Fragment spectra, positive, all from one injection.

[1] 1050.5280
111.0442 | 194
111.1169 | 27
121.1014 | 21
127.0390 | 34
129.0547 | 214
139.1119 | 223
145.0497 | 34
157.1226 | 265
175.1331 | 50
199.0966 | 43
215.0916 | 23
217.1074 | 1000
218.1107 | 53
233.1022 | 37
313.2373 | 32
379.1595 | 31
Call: C46H84NO25+; most likely C46H80O25 as [M+NH4]+. No structure assigned. tR 355 s.
Annotated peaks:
  111.0442: C6H7O2+
  129.0547: C6H9O3+
  139.1119: C9H15O+
  157.1226: C9H17O2+
  175.1331: C9H19O3+
  199.0966: C10H15O4+
  217.1074: C10H17O5+

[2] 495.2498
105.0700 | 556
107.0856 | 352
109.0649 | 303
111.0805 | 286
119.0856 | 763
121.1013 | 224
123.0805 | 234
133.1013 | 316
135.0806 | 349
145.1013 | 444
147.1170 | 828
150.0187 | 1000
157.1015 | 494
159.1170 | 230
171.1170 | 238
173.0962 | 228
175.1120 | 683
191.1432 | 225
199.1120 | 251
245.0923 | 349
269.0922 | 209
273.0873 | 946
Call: C28H35N2O6+; most likely C28H34N2O6 as [M+H]+. No structure assigned. tR 359 s.
Annotated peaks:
  105.0700: C8H9+
  107.0856: C8H11+
  109.0649: C7H9O+
  111.0805: C7H11O+
  119.0856: C9H11+
  121.1013: C9H13+
  123.0805: C8H11O+
  133.1013: C10H13+
  135.0806: C9H11O+
  145.1013: C11H13+
  147.1170: C11H15+
  150.0187: C7H4NO3+
  157.1015: C12H13+
  159.1170: C12H15+
  171.1170: C13H15+
  173.0962: C12H13O+
  175.1120: C12H15O+
  191.1432: C13H19O+
  199.1120: C14H15O+
  245.0923: C13H13N2O3+
  269.0922: C15H13N2O3+
  273.0873: C14H13N2O4+

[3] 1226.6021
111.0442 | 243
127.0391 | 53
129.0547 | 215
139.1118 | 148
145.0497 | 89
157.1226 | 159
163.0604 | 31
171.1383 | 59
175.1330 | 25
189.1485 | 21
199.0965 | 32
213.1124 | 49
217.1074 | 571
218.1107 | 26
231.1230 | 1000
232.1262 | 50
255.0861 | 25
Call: Fragments with one fitting formula: 171.1383 C10H19O2+, 157.1226 C9H17O2+, 145.0497 C6H9O4+, 139.1118 C9H15O+, 129.0547 C6H9O3+, 127.0391 C6H7O3+, 111.0442 C6H7O2+. tR 362 s.

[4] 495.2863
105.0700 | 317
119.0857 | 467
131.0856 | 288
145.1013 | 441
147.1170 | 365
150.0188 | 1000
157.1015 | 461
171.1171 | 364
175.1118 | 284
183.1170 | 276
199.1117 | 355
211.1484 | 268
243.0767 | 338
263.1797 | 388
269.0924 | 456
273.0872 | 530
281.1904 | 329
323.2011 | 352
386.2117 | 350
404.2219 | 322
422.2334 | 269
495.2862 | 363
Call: Ion formula probably C29H39N2O5+. tR 370 s.
Annotated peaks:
  105.0700: C8H9+
  119.0857: C9H11+
  131.0856: C10H11+
  145.1013: C11H13+
  147.1170: C11H15+
  150.0188: C7H4NO3+
  157.1015: C12H13+
  171.1171: C13H15+
  175.1118: C12H15O+
  183.1170: C14H15+
  199.1117: C14H15O+
  211.1484: C16H19+
  243.0767: C13H11N2O3+
  263.1797: C20H23+
  269.0924: C15H13N2O3+
  273.0872: C14H13N2O4+
  281.1904: C20H25O+
  323.2011: C22H27O2+
  386.2117: C26H28NO2+
  404.2219: C26H30NO3+ (loss of C3H9NO2)
  422.2334: C26H32NO4+ (loss of C3H7NO)
  495.2862: C29H39N2O5+ (precursor)

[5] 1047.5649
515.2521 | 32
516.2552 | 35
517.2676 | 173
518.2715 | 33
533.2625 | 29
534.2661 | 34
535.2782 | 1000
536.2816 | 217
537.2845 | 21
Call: Ion formula probably C58H80N4NaO12+. Some main peaks are unassigned, so the spectrum may be mixed. tR 382 s.

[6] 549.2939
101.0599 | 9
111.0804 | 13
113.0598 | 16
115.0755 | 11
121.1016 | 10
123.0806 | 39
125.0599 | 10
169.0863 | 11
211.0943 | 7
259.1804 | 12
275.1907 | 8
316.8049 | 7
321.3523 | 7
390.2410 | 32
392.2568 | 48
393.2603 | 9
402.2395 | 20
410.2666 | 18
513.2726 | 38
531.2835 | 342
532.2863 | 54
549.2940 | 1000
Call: C30H42N2NaO6+; most likely C30H42N2O6 as [M+Na]+. No structure assigned. tR 395 s.
Annotated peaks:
  113.0598: C6H9O2+
  123.0806: C8H11O+
  390.2410: C24H33NNaO2+
  392.2568: C24H35NNaO2+
  402.2395: C25H33NNaO2+
  410.2666: C24H37NNaO3+
  531.2835: C30H40N2NaO5+ (loss of H2O)
  549.2940: C30H42N2NaO6+ (precursor)

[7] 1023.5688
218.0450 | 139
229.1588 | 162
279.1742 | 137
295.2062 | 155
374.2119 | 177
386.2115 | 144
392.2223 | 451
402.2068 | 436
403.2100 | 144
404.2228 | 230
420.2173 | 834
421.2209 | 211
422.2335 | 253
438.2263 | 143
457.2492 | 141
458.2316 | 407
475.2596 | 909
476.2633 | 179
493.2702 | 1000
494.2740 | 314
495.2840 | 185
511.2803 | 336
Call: No annotation. tR 398 s.

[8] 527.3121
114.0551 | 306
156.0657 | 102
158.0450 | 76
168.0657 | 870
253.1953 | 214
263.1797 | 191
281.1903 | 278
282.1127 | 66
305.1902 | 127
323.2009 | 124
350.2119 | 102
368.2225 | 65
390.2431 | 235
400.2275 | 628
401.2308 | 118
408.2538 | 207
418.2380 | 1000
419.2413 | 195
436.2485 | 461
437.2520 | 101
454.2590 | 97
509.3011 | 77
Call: Ion formula probably C30H43N2O6+. tR 401 s.
Annotated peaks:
  114.0551: C5H8NO2+
  156.0657: C7H10NO3+
  158.0450: C6H8NO4+
  168.0657: C8H10NO3+
  253.1953: C19H25+
  263.1797: C20H23+
  281.1903: C20H25O+
  282.1127: C17H16NO3+
  305.1902: C22H25O+
  323.2009: C22H27O2+
  350.2119: C23H28NO2+
  368.2225: C23H30NO3+
  390.2431: C26H32NO2+
  400.2275: C27H30NO2+
  408.2538: C26H34NO3+
  418.2380: C27H32NO3+
  436.2485: C27H34NO4+ (loss of C3H9NO2)
  454.2590: C27H36NO5+ (loss of C3H7NO)
  509.3011: C30H41N2O5+ (loss of H2O)

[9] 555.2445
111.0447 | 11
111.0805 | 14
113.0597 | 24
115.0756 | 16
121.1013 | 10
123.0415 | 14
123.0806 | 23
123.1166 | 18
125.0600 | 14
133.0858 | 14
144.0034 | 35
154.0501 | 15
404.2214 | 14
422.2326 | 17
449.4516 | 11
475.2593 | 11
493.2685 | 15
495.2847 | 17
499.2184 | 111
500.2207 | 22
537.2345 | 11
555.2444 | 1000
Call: Fragments with one fitting formula: 154.0501 C7H8NO3+, 133.0858 C6H13O3+, 125.0600 C7H9O2+, 123.1166 C9H15+, 123.0806 C8H11O+, 121.1013 C9H13+, 115.0756 C6H11O2+, 113.0597 C6H9O2+, 111.0805 C7H11O+, 111.0447 C6H7O2+. tR 402 s.

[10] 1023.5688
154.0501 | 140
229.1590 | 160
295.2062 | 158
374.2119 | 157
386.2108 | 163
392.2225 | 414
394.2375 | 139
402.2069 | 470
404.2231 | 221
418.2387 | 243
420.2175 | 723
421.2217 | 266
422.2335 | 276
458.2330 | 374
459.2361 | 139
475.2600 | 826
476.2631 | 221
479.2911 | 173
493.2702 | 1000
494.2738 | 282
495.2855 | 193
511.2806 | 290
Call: Fragments with one fitting formula: 154.0501 C7H8NO3+. tR 404 s.

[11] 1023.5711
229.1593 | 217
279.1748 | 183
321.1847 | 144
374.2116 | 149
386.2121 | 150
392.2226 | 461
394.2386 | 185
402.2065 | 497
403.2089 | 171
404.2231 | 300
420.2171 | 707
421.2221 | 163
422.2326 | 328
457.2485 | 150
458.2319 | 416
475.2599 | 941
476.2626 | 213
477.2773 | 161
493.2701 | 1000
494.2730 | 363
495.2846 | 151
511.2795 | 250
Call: Unknown. tR 404 s.

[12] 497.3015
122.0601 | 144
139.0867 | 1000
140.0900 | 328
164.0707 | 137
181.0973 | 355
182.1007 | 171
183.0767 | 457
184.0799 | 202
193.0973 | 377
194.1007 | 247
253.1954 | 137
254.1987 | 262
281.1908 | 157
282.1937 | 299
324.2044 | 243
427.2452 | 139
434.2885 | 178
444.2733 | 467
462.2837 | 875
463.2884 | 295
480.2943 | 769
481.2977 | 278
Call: C29H41N2O5+; most likely C29H40N2O5 as [M+H]+. No structure assigned. tR 404 s.
Annotated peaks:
  122.0601: C7H8NO+
  139.0867: C7H11N2O+
  164.0707: C9H10NO2+
  181.0973: C9H13N2O2+
  183.0767: C8H11N2O3+
  193.0973: C10H13N2O2+
  253.1954: C19H25+
  281.1908: C20H25O+
  282.1937: C15H26N2O3+•
  324.2044: C17H28N2O4+•
  444.2733: C26H38NO5+ (loss of C3H3N)

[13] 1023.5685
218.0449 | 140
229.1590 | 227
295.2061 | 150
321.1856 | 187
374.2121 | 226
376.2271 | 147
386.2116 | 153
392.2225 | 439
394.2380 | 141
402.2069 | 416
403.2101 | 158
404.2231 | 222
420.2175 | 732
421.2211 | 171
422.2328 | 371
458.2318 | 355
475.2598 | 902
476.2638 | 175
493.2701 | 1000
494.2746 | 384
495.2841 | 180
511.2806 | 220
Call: Not annotated. tR 404 s.

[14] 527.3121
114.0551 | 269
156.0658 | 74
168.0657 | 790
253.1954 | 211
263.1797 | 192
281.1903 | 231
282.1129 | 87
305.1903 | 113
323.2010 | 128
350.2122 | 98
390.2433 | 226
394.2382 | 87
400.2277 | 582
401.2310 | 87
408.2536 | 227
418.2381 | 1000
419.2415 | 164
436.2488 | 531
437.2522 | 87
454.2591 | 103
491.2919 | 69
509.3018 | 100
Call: Ion formula probably C30H43N2O6+. tR 406 s.
Annotated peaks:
  114.0551: C5H8NO2+
  156.0658: C7H10NO3+
  168.0657: C8H10NO3+
  253.1954: C19H25+
  263.1797: C20H23+
  281.1903: C20H25O+
  282.1129: C17H16NO3+
  305.1903: C22H25O+
  323.2010: C22H27O2+
  350.2122: C23H28NO2+
  390.2433: C26H32NO2+
  394.2382: C25H32NO3+
  400.2277: C27H30NO2+
  408.2536: C26H34NO3+
  418.2381: C27H32NO3+
  436.2488: C27H34NO4+ (loss of C3H9NO2)
  454.2591: C27H36NO5+ (loss of C3H7NO)
  491.2919: C30H39N2O4+ (loss of 2 H2O)
  509.3018: C30H41N2O5+ (loss of H2O)

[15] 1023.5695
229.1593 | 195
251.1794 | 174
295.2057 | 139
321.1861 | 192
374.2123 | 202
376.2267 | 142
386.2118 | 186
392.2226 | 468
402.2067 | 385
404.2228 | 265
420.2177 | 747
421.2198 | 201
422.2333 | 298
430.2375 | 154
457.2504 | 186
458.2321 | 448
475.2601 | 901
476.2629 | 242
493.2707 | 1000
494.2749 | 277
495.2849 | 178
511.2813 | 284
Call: No confident match or formula. tR 410 s.

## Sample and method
Organism or sample type: Lysobacter sp. YR284
Mass spectrometer: Q Exactive
Extract: methanol-water (1:1)
Strain: Lysobacter sp. YR284
Method: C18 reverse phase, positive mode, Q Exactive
Medium: R2A
Material: culture supernatant
Study: Populus trees 153 microbial isolates
